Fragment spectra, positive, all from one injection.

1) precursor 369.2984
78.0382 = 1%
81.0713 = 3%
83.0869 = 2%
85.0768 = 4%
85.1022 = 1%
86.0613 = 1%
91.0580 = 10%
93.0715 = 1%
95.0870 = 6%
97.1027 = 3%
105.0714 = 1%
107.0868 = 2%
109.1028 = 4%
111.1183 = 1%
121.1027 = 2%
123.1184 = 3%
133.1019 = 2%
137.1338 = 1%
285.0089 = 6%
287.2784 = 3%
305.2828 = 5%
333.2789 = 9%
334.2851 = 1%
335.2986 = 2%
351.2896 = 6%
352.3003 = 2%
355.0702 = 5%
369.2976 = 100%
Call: Ion formula C20H42NaO4+; adduct and structure open. This ion alone may not settle the call. Elutes at 5.8 min.

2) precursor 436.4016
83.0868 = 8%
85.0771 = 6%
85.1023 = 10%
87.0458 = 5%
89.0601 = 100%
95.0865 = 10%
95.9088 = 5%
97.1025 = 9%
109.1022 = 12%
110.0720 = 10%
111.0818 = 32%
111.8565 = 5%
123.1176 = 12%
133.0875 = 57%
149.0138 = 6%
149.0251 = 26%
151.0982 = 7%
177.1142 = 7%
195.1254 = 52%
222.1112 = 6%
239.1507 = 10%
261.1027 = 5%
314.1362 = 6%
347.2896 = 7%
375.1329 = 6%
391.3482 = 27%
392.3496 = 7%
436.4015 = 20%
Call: Tentative composition C24H54NO5+. A better scan would help confirm this. Elutes at 5.8 min.

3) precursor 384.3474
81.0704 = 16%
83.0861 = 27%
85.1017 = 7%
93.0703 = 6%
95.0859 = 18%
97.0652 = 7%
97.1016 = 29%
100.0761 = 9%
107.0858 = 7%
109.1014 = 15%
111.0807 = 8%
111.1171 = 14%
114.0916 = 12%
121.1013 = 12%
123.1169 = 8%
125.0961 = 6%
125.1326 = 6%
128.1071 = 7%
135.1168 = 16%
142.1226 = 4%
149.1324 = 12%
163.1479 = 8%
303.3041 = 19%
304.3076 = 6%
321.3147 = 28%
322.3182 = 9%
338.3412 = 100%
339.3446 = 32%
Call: Ion C23H46NO3+, likely [M+H]+ of C23H45NO3; structure open. Elutes at 5.9 min.

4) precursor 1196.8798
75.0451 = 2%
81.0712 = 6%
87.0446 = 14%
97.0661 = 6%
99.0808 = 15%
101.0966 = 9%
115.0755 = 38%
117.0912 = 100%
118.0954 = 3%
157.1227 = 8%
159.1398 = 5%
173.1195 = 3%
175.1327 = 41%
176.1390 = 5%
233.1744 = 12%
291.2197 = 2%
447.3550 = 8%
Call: [M+NH4]+ of C60H122O21; best candidate, uncertain: CC(O)COC(C)COC(C)COC(C)COC(C)COC(C)COC(C)COC(C)COC(C)COC(C)COC(C)COC(C)COC(C)COC(C)COC(C)COC(C)COC(C)COC(C)COC(C)COC(C)CO. (p = 0.66). Elutes at 5.8 min.
Peak formulas, by exact mass: 87.0446 C4H7O2+; 99.0808 C6H11O+; 101.0966 C6H13O+; 115.0755 C6H11O2+; 117.0912 C6H13O2+; 157.1227 C9H17O2+; 175.1327 C9H19O3+; 233.1744 C12H25O4+
Ranked candidates for C60H122O21 [M+NH4]+: CC(O)COC(C)COC(C)COC(C)COC(C)COC(C)COC(C)COC(C)COC(C)COC(C)COC(C)COC(C)COC(C)COC(C)COC(C)COC(C)COC(C)COC(C)COC(C)COC(C)CO (0.66); not listed (0.34)

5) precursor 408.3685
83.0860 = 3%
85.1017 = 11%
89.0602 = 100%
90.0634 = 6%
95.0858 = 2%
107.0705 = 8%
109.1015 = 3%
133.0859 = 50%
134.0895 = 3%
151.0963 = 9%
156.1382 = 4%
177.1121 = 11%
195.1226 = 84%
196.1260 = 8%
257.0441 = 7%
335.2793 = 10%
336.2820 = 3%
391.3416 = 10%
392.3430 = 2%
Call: [M+NH4]+ of C22H46O5; a weak lead is 2-[2-[2-(2-tetradecoxyethoxy)ethoxy]ethoxy]ethanol, CCCCCCCCCCCCCCOCCOCCOCCOCCO or something close to it. (p = 0.62). Elutes at 5.8 min.
Peak formulas, by exact mass: 85.1017 C6H13+; 107.0705 C4H11O3+; 151.0963 C6H15O4+; 195.1226 C8H19O5+; 335.2793 C18H39O5+; 391.3416 C22H47O5+
Ranked candidates for C22H46O5 [M+NH4]+: 2-[2-[2-(2-tetradecoxyethoxy)ethoxy]ethoxy]ethanol, CCCCCCCCCCCCCCOCCOCCOCCOCCO (0.62); not listed (0.38)

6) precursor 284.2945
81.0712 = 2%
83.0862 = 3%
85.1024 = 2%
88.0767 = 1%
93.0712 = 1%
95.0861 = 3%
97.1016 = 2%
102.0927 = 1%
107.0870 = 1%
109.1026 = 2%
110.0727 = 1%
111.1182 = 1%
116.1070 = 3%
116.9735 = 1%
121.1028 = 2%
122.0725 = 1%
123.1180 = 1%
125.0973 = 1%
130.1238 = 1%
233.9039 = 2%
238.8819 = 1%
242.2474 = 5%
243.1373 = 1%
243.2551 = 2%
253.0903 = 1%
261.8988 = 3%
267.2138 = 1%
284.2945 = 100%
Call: Ion C18H38NO+, likely [M+H]+ of C18H37NO; structure open. Elutes at 5.8 min.

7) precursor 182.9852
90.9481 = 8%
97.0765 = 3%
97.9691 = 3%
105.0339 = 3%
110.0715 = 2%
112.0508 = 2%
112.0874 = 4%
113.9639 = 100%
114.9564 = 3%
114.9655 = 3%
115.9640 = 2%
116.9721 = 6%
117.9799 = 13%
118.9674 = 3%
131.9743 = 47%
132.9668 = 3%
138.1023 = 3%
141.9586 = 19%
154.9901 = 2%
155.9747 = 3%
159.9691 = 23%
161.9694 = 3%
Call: Reads as inorganic or metal-containing ion. (p = 0.80). Elutes at 5.8 min.

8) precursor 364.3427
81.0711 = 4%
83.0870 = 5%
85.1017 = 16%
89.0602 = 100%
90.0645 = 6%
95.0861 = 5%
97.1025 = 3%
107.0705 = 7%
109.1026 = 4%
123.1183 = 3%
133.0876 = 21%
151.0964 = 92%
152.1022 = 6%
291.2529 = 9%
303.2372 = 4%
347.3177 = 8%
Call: [M+NH4]+ of C20H42O4; a weak lead is 2-[2-(2-tetradecoxyethoxy)ethoxy]ethanol, CCCCCCCCCCCCCCOCCOCCOCCO or something close to it. Likely class: Organooxygen compounds. (p = 0.60). Elutes at 5.8 min.
Peak formulas, by exact mass: 85.1017 C6H13+; 95.0861 C7H11+; 107.0705 C4H11O3+; 151.0964 C6H15O4+; 291.2529 C16H35O4+; 347.3177 C20H43O4+
Ranked candidates for C20H42O4 [M+NH4]+: 2-[2-(2-tetradecoxyethoxy)ethoxy]ethanol, CCCCCCCCCCCCCCOCCOCCOCCO (0.60); not listed (0.40)

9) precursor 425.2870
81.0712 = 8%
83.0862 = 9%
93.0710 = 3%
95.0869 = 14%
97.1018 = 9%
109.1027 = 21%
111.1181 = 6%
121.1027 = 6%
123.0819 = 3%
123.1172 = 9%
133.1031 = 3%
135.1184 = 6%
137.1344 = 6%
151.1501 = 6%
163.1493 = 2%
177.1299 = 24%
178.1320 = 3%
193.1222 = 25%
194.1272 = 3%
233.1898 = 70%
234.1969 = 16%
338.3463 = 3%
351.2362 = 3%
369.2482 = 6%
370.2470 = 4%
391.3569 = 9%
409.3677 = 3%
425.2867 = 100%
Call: Tentative composition C22H42NaO6+. This ion alone may not settle the call. (p = 0.51). Elutes at 5.8 min.
Peak formulas, by exact mass: 83.0862 C6H11+; 97.1018 C7H13+; 111.1181 C8H15+; 123.1172 C9H15+; 193.1222 C12H17O2+; 233.1898 C16H25O+; 425.2867 C22H42NaO6+ precursor

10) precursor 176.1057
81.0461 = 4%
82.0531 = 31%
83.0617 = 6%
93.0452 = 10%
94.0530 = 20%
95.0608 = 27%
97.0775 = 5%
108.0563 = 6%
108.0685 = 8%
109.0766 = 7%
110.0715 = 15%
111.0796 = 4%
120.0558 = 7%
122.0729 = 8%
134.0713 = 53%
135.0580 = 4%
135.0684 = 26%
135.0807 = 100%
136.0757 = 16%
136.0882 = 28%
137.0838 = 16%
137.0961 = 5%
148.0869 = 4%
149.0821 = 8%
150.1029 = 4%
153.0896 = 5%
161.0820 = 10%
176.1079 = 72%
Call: Low-mass fragments fit 135.0807 C9H11O+, 134.0713 C7H8N3+, 120.0558 C6H6N3+, 110.0715 C5H8N3+, 109.0766 C6H9N2+. No formula scored well. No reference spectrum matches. Elutes at 5.8 min.

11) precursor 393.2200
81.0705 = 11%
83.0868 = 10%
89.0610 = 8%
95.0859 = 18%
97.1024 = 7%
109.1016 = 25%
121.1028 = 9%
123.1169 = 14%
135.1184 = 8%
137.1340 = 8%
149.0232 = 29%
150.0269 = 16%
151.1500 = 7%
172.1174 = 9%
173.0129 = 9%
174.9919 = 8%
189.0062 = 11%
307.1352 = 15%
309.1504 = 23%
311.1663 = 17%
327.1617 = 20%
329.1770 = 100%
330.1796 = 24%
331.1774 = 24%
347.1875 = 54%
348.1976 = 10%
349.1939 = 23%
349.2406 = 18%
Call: Likely calcium adduct ion: CaC15H37N4O3S+. (p = 0.57). Elutes at 5.9 min.

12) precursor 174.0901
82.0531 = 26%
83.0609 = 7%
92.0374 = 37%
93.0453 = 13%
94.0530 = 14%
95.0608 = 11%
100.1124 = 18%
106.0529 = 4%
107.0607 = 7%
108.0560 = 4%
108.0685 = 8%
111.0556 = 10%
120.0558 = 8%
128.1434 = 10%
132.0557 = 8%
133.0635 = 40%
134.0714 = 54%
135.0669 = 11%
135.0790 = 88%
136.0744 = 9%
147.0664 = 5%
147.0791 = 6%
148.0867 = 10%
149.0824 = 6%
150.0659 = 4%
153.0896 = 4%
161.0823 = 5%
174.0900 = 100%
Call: Low-mass fragments fit 135.0669 C6H7N4+, 134.0714 C7H8N3+, 132.0557 C7H6N3+, 120.0558 C6H6N3+, 107.0607 C6H7N2+. No formula scored well. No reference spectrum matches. Elutes at 5.8 min.

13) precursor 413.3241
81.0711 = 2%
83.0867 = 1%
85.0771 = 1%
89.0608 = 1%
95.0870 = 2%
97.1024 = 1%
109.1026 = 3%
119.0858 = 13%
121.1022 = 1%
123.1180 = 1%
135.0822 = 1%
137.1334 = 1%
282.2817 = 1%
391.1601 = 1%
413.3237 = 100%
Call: [M+Na]+ of C22H46O5; a weak lead is 2-[2-[2-(2-tetradecoxyethoxy)ethoxy]ethoxy]ethanol, CCCCCCCCCCCCCCOCCOCCOCCOCCO or something close to it. Likely class: Organooxygen compounds. This ion alone may not settle the call. (p = 0.63). Elutes at 5.8 min.
Peak formulas, by exact mass: 83.0867 C6H11+; 97.1024 C7H13+; 119.0858 C9H11+; 121.1022 C9H13+; 123.1180 C9H15+; 137.1334 C10H17+; 413.3237 C22H46NaO5+ precursor

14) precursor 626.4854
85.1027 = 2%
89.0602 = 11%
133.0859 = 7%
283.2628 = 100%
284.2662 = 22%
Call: Likely CCCCCCCCCCCCCCCC(=O)OCCOCCOCCOCCOCCOCCOCCOCCO or a close isomer (C32H64O10, [M+NH4]+). (p = 0.79). Elutes at 5.8 min.
Peak formulas, by exact mass: 89.0602 C4H9O2+; 133.0859 C6H13O3+; 283.2628 C18H35O2+
Ranked candidates for C32H64O10 [M+NH4]+: CCCCCCCCCCCCCCCC(=O)OCCOCCOCCOCCOCCOCCOCCOCCO (0.79); not listed (0.21)

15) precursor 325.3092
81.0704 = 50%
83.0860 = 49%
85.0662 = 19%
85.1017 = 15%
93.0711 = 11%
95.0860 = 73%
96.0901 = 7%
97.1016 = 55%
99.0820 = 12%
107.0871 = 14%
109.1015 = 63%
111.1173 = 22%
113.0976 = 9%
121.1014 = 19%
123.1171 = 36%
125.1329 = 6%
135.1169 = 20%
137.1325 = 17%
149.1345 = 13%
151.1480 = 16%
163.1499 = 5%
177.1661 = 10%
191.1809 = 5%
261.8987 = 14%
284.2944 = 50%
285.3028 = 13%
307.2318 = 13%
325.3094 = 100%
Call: Ion C21H41O2+, likely [M+H]+ of C21H40O2; structure open. (p = 0.75). Elutes at 5.8 min.
Peak formulas, by exact mass: 81.0704 C6H9+; 83.0860 C6H11+; 85.1017 C6H13+; 93.0711 C7H9+; 95.0860 C7H11+; 97.1016 C7H13+; 109.1015 C8H13+; 111.1173 C8H15+; 121.1014 C9H13+; 123.1171 C9H15+; 125.1329 C9H17+; 135.1169 C10H15+; 137.1325 C10H17+; 151.1480 C11H19+; 325.3094 C21H41O2+ precursor

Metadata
Sample origin: Homo sapiens
MS platform: Q Exactive
Preparation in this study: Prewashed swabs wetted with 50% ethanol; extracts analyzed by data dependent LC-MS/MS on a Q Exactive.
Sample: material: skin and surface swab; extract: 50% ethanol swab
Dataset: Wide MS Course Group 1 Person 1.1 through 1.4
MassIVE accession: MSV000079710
